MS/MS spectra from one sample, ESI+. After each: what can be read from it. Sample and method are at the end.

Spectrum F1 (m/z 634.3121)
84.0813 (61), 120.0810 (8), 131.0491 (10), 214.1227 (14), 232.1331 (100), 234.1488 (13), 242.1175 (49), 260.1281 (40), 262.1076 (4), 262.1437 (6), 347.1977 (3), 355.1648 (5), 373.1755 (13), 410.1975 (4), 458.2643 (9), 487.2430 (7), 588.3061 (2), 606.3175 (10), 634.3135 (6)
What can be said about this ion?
Ion formula probably C35H44N3O8+. Confidence 0.51. Retention time: 7.7 min.
Assigned peaks: 634.3135 precursor | 606.3175 C34H44N3O7+ | 487.2430 C26H35N2O7+ | 458.2643 C25H36N3O5+ | 410.1975 C24H28NO5+ | 373.1755 C20H25N2O5+ | 355.1648 C20H23N2O4+ | 262.1437 C15H20NO3+ | 262.1076 C14H16NO4+ | 260.1281 C15H18NO3+ | 242.1175 C15H16NO2+ | 234.1488 C14H20NO2+ | 232.1331 C14H18NO2+ | 214.1227 C14H16NO+ | 131.0491 C9H7O+ | 120.0810 C8H10N+ | 84.0813 C5H10N+

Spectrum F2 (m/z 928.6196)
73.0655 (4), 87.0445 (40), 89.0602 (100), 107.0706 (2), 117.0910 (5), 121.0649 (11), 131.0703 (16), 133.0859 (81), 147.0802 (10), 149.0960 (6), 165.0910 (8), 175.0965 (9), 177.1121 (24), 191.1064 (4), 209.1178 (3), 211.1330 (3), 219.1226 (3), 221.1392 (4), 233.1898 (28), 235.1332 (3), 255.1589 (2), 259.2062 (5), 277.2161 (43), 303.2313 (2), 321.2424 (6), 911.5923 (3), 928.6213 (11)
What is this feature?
[M+NH4]+ of C46H86O17; a weak lead is CC(C)(C)CC(C)(C)c1ccc(OCCOCCOCCOCCOCCOCCOCCOCCOCCOCCOCCOCCOCCOCCOCCOCCO)cc1 or something close to it. Confidence 0.51. Retention time: 8.0 min.
Assigned peaks: 928.6213 precursor | 321.2424 C20H33O3+ | 277.2161 C18H29O2+ | 259.2062 C18H27O+ | 233.1898 C16H25O+ | 177.1121 C8H17O4+ | 175.0965 C8H15O4+ | 165.0910 C10H13O2+ | 149.0960 C10H13O+ | 147.0802 C10H11O+ | 133.0859 C6H13O3+ | 131.0703 C6H11O3+ | 121.0649 C8H9O+ | 117.0910 C6H13O2+ | 89.0602 C4H9O2+ | 87.0445 C4H7O2+
Ranked candidates for C46H86O17 [M+NH4]+: CC(C)(C)CC(C)(C)c1ccc(OCCOCCOCCOCCOCCOCCOCCOCCOCCOCCOCCOCCOCCOCCOCCOCCO)cc1, p=0.32 | CCCCCCCCc1ccc(OCCOCCOCCOCCOCCOCCOCCOCCOCCOCCOCCOCCOCCOCCOCCOCCO)cc1, p=0.14 | other, p=0.54

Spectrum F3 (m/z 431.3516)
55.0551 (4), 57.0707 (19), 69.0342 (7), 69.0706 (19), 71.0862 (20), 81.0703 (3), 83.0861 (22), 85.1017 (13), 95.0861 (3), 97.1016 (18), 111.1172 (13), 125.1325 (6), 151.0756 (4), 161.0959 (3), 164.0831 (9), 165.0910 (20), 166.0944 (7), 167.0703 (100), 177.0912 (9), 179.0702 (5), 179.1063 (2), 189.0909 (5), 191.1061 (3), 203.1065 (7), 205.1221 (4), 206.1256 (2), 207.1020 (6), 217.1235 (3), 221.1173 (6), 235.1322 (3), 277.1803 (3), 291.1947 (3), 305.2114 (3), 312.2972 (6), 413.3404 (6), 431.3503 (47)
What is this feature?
Ion C28H47O3+, likely [M+H]+ of C28H46O3; structure open. Confidence 0.74. Retention time: 7.6 min.
Assigned peaks: 431.3503 precursor | 413.3404 C28H45O2+ | 221.1173 C13H17O3+ | 207.1020 C12H15O3+ | 205.1221 C13H17O2+ | 203.1065 C13H15O2+ | 189.0909 C12H13O2+ | 179.0702 C10H11O3+ | 177.0912 C11H13O2+ | 167.0703 C9H11O3+ | 165.0910 C10H13O2+ | 125.1325 C9H17+ | 111.1172 C8H15+ | 97.1016 C7H13+ | 85.1017 C6H13+ | 83.0861 C6H11+ | 71.0862 C5H11+ | 69.0706 C5H9+ | 69.0342 C4H5O+ | 57.0707 C4H9+ | 55.0551 C4H7+
Ranked candidates for C28H46O3 [M+H]+: CC(=CCC1=C(O)C(C)=C(C)C(=O)C1=O)CCCC(C)CCCC(C)CCCC(C)C, p=0.25 | CC1=C(C)C2=C(CCC(C)(CCCC(C)CCCC(C)CCCC(C)C)O2)C(=O)C1=O, p=0.19 | 2-hexadecyl-2,7,8-trimethyl-3,4-dihydrochromene-5,6-dione, CCCCCCCCCCCCCCCCC1(C)CCC2=C(O1)C(C)=C(C)C(=O)C2=O, p=0.03 | other, p=0.53

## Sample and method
Species: Phormium tenax
MS platform: Orbitrap Fusion
Material: leaf
Setting: botanical garden, adult live plants
Study: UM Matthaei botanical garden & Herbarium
Keywords: Plant peptides
Accession: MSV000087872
